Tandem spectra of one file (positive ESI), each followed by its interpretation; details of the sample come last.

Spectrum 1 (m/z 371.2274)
* (73.0286) 27 "C3H5O2+"
* (80.9483) 8
* (87.0443) 9 "C4H7O2+"
* (89.0597) 100 "C4H9O2+"
* (107.0709) 2
* (133.0859) 60
* (177.1123) 16 "C8H17O4+"
* (205.1078) 2
* (283.1746) 2
* (327.2020) 7 "C14H31O8+"
What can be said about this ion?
[M+H]+ of C16H34O9, probably Octaethylene glycol, OCCOCCOCCOCCOCCOCCOCCOCCO. (p = 0.90). Retention time: 239 s.
Possible structures for C16H34O9 [M+H]+ (probability): Octaethylene glycol, OCCOCCOCCOCCOCCOCCOCCOCCO 90%; not listed 10%

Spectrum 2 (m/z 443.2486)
* (73.0286) 100 "C3H5O2+"
* (80.9479) 17
* (82.9451) 4
* (89.0597) 74 "C4H9O2+"
* (123.9511) 4
* (133.0857) 38
* (177.1127) 7 "C8H17O4+"
* (188.1753) 4
* (272.9071) 4
Annotation?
C19H39O11+; most likely C19H38O11 as [M+H]+. No structure assigned. (p = 0.76). Retention time: 238 s.
Possible structures for C19H38O11 [M+H]+ (probability): O=COCCOCCOCCOCCOCCOCCOCCOCCOCCO (in silico) 17%; O=C(O)CCOCCOCCOCCOCCOCCOCCOCCOCCO 5%; not listed 78%

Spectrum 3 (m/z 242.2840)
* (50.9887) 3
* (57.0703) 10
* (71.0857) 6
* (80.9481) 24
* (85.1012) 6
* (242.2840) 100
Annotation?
The ion is C16H36N+. Retention time: 238 s.

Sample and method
MS platform: Q Exactive
Sample: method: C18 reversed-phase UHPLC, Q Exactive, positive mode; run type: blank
Data set: EMP 500 Metabolomics
Keywords: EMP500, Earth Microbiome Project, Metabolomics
